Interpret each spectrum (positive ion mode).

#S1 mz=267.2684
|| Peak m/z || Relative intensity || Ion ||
|| 89.0596 || 100 ||  ||
|| 95.0855 || 88 || C7H11+ (C11H24O lost) ||
|| 73.0284 || 80 ||  ||
|| 57.0702 || 75 || C4H9+ ||
|| 81.0699 || 75 || C6H9+ (C12H26O lost) ||
|| 71.0855 || 67 || C5H11+ (C13H24O lost) ||
|| 109.1011 || 60 || C8H13+ (C10H22O lost) ||
|| 133.0858 || 52 ||  ||
|| 83.0856 || 46 || C6H11+ (C12H24O lost) ||
|| 69.0700 || 44 || C5H9+ (C13H26O lost) ||
|| 97.1011 || 38 || C7H13+ (C11H22O lost) ||
|| 249.1487 || 38 ||  ||
|| 67.0544 || 36 || C5H7+ ||
|| 172.9772 || 36 ||  ||
Identity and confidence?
Composition C18H35O+; not identified further. Retention 0.1 min.

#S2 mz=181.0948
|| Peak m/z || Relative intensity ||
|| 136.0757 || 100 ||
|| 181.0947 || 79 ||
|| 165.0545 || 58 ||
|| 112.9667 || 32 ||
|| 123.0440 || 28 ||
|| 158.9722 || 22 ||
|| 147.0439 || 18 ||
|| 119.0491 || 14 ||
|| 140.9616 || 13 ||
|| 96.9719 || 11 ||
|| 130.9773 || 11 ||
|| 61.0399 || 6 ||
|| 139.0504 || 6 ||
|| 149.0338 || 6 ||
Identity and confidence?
Ion formula probably C7H14N2NaO2+. This ion alone may not settle the call. Some main peaks are unassigned, so the spectrum may be mixed. Retention 0.3 min.

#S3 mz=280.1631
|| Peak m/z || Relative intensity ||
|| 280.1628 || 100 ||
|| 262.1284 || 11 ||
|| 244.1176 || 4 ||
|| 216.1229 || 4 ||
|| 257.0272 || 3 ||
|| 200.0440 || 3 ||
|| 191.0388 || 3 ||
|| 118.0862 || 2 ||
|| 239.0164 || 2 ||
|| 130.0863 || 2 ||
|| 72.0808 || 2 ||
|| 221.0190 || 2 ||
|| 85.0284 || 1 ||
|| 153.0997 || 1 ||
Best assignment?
Fragments with one fitting formula: 130.0863 C6H12NO2+, 118.0862 C5H12NO2+, 85.0284 C4H5O2+, 72.0808 C4H10N+. Retention 0.3 min.

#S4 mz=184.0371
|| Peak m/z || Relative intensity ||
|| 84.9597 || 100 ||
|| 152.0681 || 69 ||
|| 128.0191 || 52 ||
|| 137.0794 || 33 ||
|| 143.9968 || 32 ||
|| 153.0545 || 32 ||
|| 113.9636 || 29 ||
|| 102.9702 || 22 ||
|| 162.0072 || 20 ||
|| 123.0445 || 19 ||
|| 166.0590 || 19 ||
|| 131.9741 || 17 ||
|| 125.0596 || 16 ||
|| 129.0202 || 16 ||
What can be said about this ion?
Fragments with one fitting formula: 123.0445 C7H7O2+. Retention 0.3 min.

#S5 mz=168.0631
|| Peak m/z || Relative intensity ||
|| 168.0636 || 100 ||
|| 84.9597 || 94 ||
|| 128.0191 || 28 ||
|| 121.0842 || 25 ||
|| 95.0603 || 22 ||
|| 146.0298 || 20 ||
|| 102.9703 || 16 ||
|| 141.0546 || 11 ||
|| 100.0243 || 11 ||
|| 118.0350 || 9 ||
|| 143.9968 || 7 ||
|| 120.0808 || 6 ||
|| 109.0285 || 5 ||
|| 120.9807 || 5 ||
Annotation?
Composition C6H11NNaO3+; not identified further. This ion alone may not settle the call. Some main peaks are unassigned, so the spectrum may be mixed. Retention 0.3 min.

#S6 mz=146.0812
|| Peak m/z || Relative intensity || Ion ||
|| 87.0440 || 100 || C4H7O2+ (C2H5NO lost) ||
|| 100.0756 || 88 || C5H10NO+ (CH2O2 lost) ||
|| 128.0704 || 66 || C6H10NO2+ (H2O lost) ||
|| 86.0600 || 54 || C4H8NO+ (C2H4O2 lost) ||
|| 111.0440 || 30 || C6H7O2+ (H2O + NH3 lost) ||
|| 104.0705 || 23 || C4H10NO2+ (C2H2O lost) ||
|| 84.0807 || 18 || C5H10N+ (CH2O3 lost) ||
|| 58.0654 || 18 || C3H8N+ (C3H4O3 lost) ||
|| 128.0814 || 16 ||  ||
|| 60.0558 || 16 ||  ||
|| 130.0498 || 14 || C5H8NO3+ (CH4 lost) ||
|| 123.9643 || 13 ||  ||
|| 84.0443 || 12 || C4H6NO+ (C2H6O2 lost) ||
|| 130.0862 || 10 ||  ||
What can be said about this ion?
Composition C6H12NO3+; not identified further. This scan alone may not settle the call. Retention 0.3 min.

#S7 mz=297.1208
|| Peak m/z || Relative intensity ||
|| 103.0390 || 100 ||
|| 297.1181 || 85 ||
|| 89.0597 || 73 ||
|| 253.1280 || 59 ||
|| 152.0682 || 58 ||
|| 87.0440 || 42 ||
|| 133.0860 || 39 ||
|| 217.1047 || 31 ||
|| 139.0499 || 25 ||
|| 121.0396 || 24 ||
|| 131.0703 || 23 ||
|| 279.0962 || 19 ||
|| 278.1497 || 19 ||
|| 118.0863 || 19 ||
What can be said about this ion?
Fragments with one fitting formula: 139.0499 C6H7N2O2+, 133.0860 C6H13O3+, 131.0703 C6H11O3+, 118.0863 C5H12NO2+, 103.0390 C4H7O3+, 89.0597 C4H9O2+, 87.0440 C4H7O2+. Often a marker: 133.0860 (polyethylene glycol unit), 89.0597 (polyethylene glycol unit); isomers are possible. Retention 0.4 min.

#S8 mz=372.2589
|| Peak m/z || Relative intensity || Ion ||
|| 327.2010 || 100 || C14H31O8+ (C2H7N lost) ||
|| 89.0597 || 77 || C4H9O2+ ||
|| 133.0859 || 71 || C6H13O3+ ||
|| 227.1754 || 31 ||  ||
|| 114.0913 || 26 ||  ||
|| 177.1121 || 23 || C8H17O4+ (C8H21NO4 lost) ||
|| 372.2596 || 21 || C16H38NO8+ precursor ||
|| 113.1073 || 20 ||  ||
|| 328.2043 || 8 ||  ||
|| 354.2379 || 7 ||  ||
|| 228.1787 || 6 ||  ||
|| 130.0975 || 6 ||  ||
|| 239.1486 || 5 || C10H23O6+ (C6H15NO2 lost) ||
|| 283.1750 || 5 || C12H27O7+ (C4H11NO lost) ||
What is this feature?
Ion formula probably C16H38NO8+. Retention 0.4 min.

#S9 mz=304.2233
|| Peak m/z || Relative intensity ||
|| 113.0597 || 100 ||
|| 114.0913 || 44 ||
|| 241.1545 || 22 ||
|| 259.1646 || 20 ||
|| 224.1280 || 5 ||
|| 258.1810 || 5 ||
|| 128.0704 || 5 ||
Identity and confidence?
Precursor loses C2H7N to 259.1646. Fragments with one fitting formula: 114.0913 C6H12NO+, 113.0597 C6H9O2+. Formula candidates: C14H30N3O4+ 0.25. Retention 0.4 min.

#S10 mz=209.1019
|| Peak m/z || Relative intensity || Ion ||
|| 96.0807 || 100 ||  ||
|| 103.0390 || 88 || C4H7O3+ (C4H10O3 lost) ||
|| 87.0440 || 70 || C4H7O2+ (C4H10O4 lost) ||
|| 89.0597 || 69 || C4H9O2+ (C4H8O4 lost) ||
|| 103.0753 || 61 || C5H11O2+ (C3H6O4 lost) ||
|| 59.0494 || 60 || C3H7O+ (C5H10O5 lost) ||
|| 163.0967 || 45 || C7H15O4+ (CH2O2 lost) ||
|| 113.1072 || 31 ||  ||
|| 177.0546 || 29 ||  ||
|| 84.9597 || 23 ||  ||
|| 133.0859 || 19 || C6H13O3+ (C2H4O3 lost) ||
|| 55.0182 || 18 || C3H3O+ (C5H14O5 lost) ||
|| 77.0597 || 17 || C3H9O2+ (C5H8O4 lost) ||
|| 187.0441 || 16 ||  ||
Identity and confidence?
Ion formula probably C8H17O6+. Retention 0.6 min.

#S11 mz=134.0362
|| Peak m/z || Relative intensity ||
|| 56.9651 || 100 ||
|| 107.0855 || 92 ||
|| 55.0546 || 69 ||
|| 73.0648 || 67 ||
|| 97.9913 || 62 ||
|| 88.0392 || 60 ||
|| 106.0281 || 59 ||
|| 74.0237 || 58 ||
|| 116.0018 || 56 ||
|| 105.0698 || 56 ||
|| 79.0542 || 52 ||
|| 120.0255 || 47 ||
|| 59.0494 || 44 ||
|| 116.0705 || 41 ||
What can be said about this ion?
Fragments with one fitting formula: 73.0648 C4H9O+, 59.0494 C3H7O+, 55.0546 C4H7+. Retention 0.6 min.

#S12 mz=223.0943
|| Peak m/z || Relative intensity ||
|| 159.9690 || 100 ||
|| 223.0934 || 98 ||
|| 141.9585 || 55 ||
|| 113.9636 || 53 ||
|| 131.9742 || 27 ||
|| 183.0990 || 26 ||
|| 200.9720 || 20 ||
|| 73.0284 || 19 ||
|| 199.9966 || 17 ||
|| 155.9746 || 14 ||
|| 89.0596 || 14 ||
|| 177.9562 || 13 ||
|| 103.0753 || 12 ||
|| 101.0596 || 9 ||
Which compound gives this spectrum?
Ion formula probably C10H16NaO4+. This ion alone may not settle the call. Some main peaks are unassigned, so the spectrum may be mixed. Retention 0.7 min.

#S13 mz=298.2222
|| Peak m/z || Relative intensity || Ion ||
|| 253.1643 || 100 || C11H25O6+ (C2H7N lost) ||
|| 253.1281 || 50 ||  ||
|| 89.0596 || 49 || C4H9O2+ ||
|| 103.0753 || 43 || C5H11O2+ (C8H21NO4 lost) ||
|| 133.0858 || 42 || C6H13O3+ (C7H19NO3 lost) ||
|| 298.2213 || 35 || C13H32NO6+ precursor ||
|| 103.0389 || 31 || C4H7O3+ (C9H25NO3 lost) ||
|| 72.0808 || 28 ||  ||
|| 59.0494 || 25 || C3H7O+ ||
|| 87.0440 || 20 || C4H7O2+ ||
|| 207.1225 || 20 ||  ||
|| 256.2635 || 16 ||  ||
|| 147.1016 || 16 || C7H15O3+ (C6H17NO3 lost) ||
|| 131.0701 || 13 || C6H11O3+ (C7H21NO3 lost) ||
Annotation?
Ion formula probably C13H32NO6+. Retention 0.8 min.

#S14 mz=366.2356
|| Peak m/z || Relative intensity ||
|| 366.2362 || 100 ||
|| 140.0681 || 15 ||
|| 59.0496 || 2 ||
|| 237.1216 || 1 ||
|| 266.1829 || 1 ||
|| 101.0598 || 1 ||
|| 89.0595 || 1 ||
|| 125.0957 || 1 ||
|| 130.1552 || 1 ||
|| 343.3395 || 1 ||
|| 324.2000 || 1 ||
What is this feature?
Fragments with one fitting formula: 125.0957 C8H13O+, 101.0598 C5H9O2+, 89.0595 C4H9O2+, 59.0496 C3H7O+. Retention 0.9 min.

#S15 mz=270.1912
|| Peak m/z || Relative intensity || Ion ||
|| 253.1645 || 100 || C11H25O6+ (NH3 lost) ||
|| 103.0754 || 96 || C5H11O2+ from *CCOCCOC ||
|| 89.0597 || 70 || C4H9O2+ (C7H19NO4 lost) ||
|| 59.0494 || 64 || C3H7O+ ||
|| 133.0859 || 48 || C6H13O3+ (C5H15NO3 lost) ||
|| 147.1015 || 32 || C7H15O3+ from *CCOCCOCCOC ||
|| 177.1121 || 12 || C8H17O4+ (C3H11NO2 lost) ||
|| 254.1680 || 7 ||  ||
|| 95.0855 || 7 || C7H11+ (C4H17NO6 lost) ||
|| 103.0392 || 6 || C4H7O3+ (C7H21NO3 lost) ||
|| 81.0699 || 6 || C6H9+ (C5H19NO6 lost) ||
|| 114.0916 || 4 ||  ||
What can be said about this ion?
[M+NH4]+ of C11H24O6, probably 2,5,8,11,14-Pentaoxahexadecan-16-ol, COCCOCCOCCOCCOCCO. Retention 1.0 min.
Ranked candidates for C11H24O6 [M+NH4]+: 2,5,8,11,14-Pentaoxahexadecan-16-ol, COCCOCCOCCOCCOCCO: 0.87 | something else: 0.13

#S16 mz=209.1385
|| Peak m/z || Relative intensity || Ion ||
|| 103.0754 || 100 || C5H11O2+ (C4H10O3 lost) ||
|| 59.0494 || 93 || C3H7O+ (C6H14O4 lost) ||
|| 89.0597 || 71 || C4H9O2+ (C5H12O3 lost) ||
|| 185.9874 || 32 ||  ||
|| 133.0861 || 30 || C6H13O3+ (C3H8O2 lost) ||
|| 177.0545 || 30 ||  ||
|| 186.9651 || 26 ||  ||
|| 169.0496 || 26 ||  ||
|| 55.0182 || 21 || C3H3O+ (C6H18O4 lost) ||
|| 167.9767 || 21 ||  ||
|| 151.0754 || 19 ||  ||
|| 194.0573 || 18 ||  ||
|| 149.0961 || 17 ||  ||
|| 149.0597 || 16 ||  ||
Which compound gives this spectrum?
Ion C9H21O5+, likely [M+H]+ of C9H20O5; structure open. This scan alone may not settle the call. Retention 1.3 min.
Ranked candidates for C9H20O5 [M+H]+: COCCOCCOCCOCCO: 0.42 | 1-methoxy-2-[2-(2-methoxyethoxymethoxy)ethoxy]ethane, COCCOCCOCOCCOC: 0.05 | something else: 0.53

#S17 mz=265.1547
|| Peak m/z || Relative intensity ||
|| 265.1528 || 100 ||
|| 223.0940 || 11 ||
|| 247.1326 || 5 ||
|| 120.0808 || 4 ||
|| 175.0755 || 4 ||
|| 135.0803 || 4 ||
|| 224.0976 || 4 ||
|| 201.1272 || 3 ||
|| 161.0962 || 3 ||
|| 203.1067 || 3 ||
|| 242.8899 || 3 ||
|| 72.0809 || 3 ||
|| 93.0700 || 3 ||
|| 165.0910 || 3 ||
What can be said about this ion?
Fragments with one fitting formula: 165.0910 C10H13O2+, 135.0803 C9H11O+, 120.0808 C8H10N+, 93.0700 C7H9+, 72.0809 C4H10N+. Often a marker: 120.0808 (phenylalanine immonium); isomers are possible. Retention 1.3 min.

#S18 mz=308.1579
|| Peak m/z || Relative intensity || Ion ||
|| 308.1588 || 100 || C13H23N3NaO4+ precursor ||
|| 262.1525 || 64 || C12H21N3NaO2+ (CH2O2 lost) ||
|| 281.1467 || 21 || C12H22N2NaO4+ (HCN lost) ||
|| 280.1630 || 11 || C12H23N3NaO3+ (CO lost) ||
|| 185.0807 || 8 || C9H13O4+ (C4H10N3Na lost) ||
|| 153.0545 || 4 || C8H9O3+ (C5H14N3NaO lost) ||
|| 263.1604 || 4 ||  ||
|| 263.1306 || 3 ||  ||
What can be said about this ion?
Ion formula probably C13H23N3NaO4+. Retention 1.4 min.

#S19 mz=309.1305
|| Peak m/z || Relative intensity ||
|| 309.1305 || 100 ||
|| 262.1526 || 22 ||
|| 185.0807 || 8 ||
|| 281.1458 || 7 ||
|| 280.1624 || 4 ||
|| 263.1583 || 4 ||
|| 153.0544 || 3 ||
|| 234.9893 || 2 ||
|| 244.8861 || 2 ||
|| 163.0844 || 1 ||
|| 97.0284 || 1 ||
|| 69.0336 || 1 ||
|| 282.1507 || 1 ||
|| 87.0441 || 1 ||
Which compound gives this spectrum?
Ion formula probably C14H22NaO6+. This scan alone may not settle the call. Retention 1.6 min.

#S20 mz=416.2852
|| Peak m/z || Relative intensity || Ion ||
|| 89.0596 || 100 || C4H9O2+ ||
|| 133.0859 || 83 || C6H13O3+ ||
|| 371.2269 || 73 || C16H35O9+ (C2H7N lost) ||
|| 177.1120 || 32 || C8H17O4+ ||
|| 416.2851 || 28 || C18H42NO9+ precursor ||
|| 372.2308 || 7 ||  ||
|| 140.0683 || 7 ||  ||
|| 114.0913 || 7 ||  ||
|| 283.1749 || 6 || C12H27O7+ (C6H15NO2 lost) ||
|| 327.2009 || 6 || C14H31O8+ (C4H11NO lost) ||
|| 227.1757 || 6 ||  ||
|| 221.1383 || 5 || C10H21O5+ (C8H21NO4 lost) ||
|| 87.0439 || 5 || C4H7O2+ ||
What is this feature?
Ion C18H42NO9+, likely [M+NH4]+ of C18H38O9; structure open. Retention 1.6 min.
Ranked candidates for C18H38O9 [M+NH4]+: 3,6,9,12,15,18,21,24-octaoxahexacosan-1-ol, CCOCCOCCOCCOCCOCCOCCOCCOCCO: 0.41 | something else: 0.59

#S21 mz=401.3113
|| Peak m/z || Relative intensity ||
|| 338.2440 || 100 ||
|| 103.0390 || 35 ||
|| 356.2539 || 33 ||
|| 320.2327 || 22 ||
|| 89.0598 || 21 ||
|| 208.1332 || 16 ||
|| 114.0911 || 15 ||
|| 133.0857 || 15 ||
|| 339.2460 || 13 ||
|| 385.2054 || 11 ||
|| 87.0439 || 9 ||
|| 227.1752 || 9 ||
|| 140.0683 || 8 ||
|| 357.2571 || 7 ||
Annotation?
Precursor loses C2H7N to 356.2539. Fragments with one fitting formula: 133.0857 C6H13O3+, 114.0911 C6H12NO+, 103.0390 C4H7O3+, 89.0598 C4H9O2+, 87.0439 C4H7O2+. Often a marker: 89.0598 (polyethylene glycol unit); isomers are possible. Retention 1.6 min.

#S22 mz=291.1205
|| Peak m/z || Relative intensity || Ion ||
|| 139.0390 || 100 || C7H7O3+ (C7H13NaO2 lost) ||
|| 123.0441 || 48 || C7H7O2+ (C7H13NaO3 lost) ||
|| 291.1209 || 38 || C14H20NaO5+ precursor ||
|| 165.0546 || 19 || C9H9O3+ (C5H11NaO2 lost) ||
|| 147.0441 || 16 || C9H7O2+ (C5H13NaO3 lost) ||
|| 201.1118 || 12 || C10H17O4+ (C4H3NaO lost) ||
|| 207.0651 || 11 || C11H11O4+ (C3H9NaO lost) ||
|| 226.9224 || 7 ||  ||
|| 230.1381 || 6 ||  ||
|| 140.0428 || 4 ||  ||
What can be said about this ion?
Ion formula probably C14H20NaO5+. The call may need more than this one scan. Retention 1.9 min.

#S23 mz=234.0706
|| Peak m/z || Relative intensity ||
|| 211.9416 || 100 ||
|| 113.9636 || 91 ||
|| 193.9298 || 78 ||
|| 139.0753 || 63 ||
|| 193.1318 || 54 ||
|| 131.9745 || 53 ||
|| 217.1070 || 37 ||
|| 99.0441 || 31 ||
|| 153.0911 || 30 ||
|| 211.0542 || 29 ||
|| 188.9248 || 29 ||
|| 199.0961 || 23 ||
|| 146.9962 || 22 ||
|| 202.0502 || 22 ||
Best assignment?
No annotation. Retention 1.9 min.

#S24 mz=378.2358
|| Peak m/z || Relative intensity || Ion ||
|| 378.2366 || 100 || C18H33N3NaO4+ precursor ||
|| 318.2274 || 3 ||  ||
|| 199.1326 || 3 || C11H19O3+ (C7H14N3NaO lost) ||
|| 337.1021 || 2 ||  ||
|| 350.2413 || 2 || C17H33N3NaO3+ (CO lost) ||
|| 360.2260 || 1 || C18H31N3NaO3+ (H2O lost) ||
Annotation?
Ion formula probably C18H33N3NaO4+. Retention 2.0 min.

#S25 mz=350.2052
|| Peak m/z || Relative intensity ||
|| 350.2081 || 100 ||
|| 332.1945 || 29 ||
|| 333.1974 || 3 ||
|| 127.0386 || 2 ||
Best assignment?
Precursor loses H2O to 332.1945. Fragments with one fitting formula: 127.0386 C6H7O3+. Formula candidates: C16H29N3NaO4+ 0.25. Retention 2.1 min.

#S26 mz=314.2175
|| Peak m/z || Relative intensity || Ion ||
|| 149.0597 || 100 || C9H9O2+ (C4H23NO5 lost) ||
|| 103.0754 || 64 || C5H11O2+ from *CCOCCOC ||
|| 297.1907 || 42 || C13H29O7+ (NH3 lost) ||
|| 89.0597 || 41 || C4H9O2+ ||
|| 59.0494 || 38 || C3H7O+ ||
|| 133.0859 || 31 || C6H13O3+ (C7H19NO4 lost) ||
|| 147.1016 || 20 || C7H15O3+ from *CCOCCOCCOC ||
|| 105.0335 || 11 || C7H5O+ ||
|| 177.1121 || 9 ||  ||
|| 114.0914 || 8 ||  ||
|| 253.1648 || 6 || C11H25O6+ (C2H7NO lost) ||
|| 298.1949 || 4 ||  ||
What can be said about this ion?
[M+NH4]+ of C13H28O7, probably hexaethylene glycol monomethyl ether, COCCOCCOCCOCCOCCOCCO. Likely class: Organooxygen compounds. Retention 2.2 min.
Ranked candidates for C13H28O7 [M+NH4]+: hexaethylene glycol monomethyl ether, COCCOCCOCCOCCOCCOCCO: 0.72 | something else: 0.28

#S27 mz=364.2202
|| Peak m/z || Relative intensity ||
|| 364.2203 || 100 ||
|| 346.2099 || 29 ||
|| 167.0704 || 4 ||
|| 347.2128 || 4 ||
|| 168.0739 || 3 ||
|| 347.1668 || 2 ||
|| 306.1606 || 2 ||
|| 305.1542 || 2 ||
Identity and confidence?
Precursor loses H2O to 346.2099. Fragments with one fitting formula: 167.0704 C9H11O3+. Formula candidates: C17H31N3NaO4+ 0.30. Retention 2.2 min.

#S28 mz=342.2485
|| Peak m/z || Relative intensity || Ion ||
|| 297.1907 || 100 || C13H29O7+ (C2H7N lost) ||
|| 103.0754 || 62 || C5H11O2+ ||
|| 342.2485 || 57 || C15H36NO7+ precursor ||
|| 163.0753 || 38 || C10H11O2+ (C5H25NO5 lost) ||
|| 89.0597 || 38 || C4H9O2+ ||
|| 133.0859 || 36 || C6H13O3+ ||
|| 59.0494 || 27 || C3H7O+ ||
|| 147.1016 || 24 || C7H15O3+ (C8H21NO4 lost) ||
|| 105.0335 || 21 || C7H5O+ ||
|| 177.1123 || 11 || C8H17O4+ (C7H19NO3 lost) ||
|| 298.1938 || 9 ||  ||
|| 181.0496 || 9 ||  ||
|| 114.0916 || 7 ||  ||
|| 87.0439 || 4 || C4H7O2+ ||
What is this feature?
Ion C15H36NO7+, likely [M+NH4]+ of C15H32O7; structure open. Retention 2.2 min.

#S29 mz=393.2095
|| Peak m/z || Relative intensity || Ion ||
|| 393.2090 || 100 || C16H34NaO9+ precursor ||
|| 149.0233 || 6 || C8H5O3+ ||
|| 265.1521 || 4 ||  ||
|| 150.0267 || 3 ||  ||
|| 71.0856 || 1 || C5H11+ ||
|| 375.1805 || 1 ||  ||
|| 167.0338 || 1 || C8H7O4+ ||
|| 57.0702 || 1 || C4H9+ ||
|| 349.1826 || 1 || C14H30NaO8+ (C2H4O lost) ||
Which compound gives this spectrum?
[M+Na]+ of C16H34O9, probably Octaethylene glycol, OCCOCCOCCOCCOCCOCCOCCOCCO. This ion alone may not settle the call. Retention 2.3 min.

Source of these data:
Source given for the study: built environment
Acquired on: Q Exactive
Sample metadata: surface location: couch_Rarmrest; setting: office building; method: C18 positive ESI Q Exactive Plus; material: cloth surface swab; extract: 50% ethanol
Title: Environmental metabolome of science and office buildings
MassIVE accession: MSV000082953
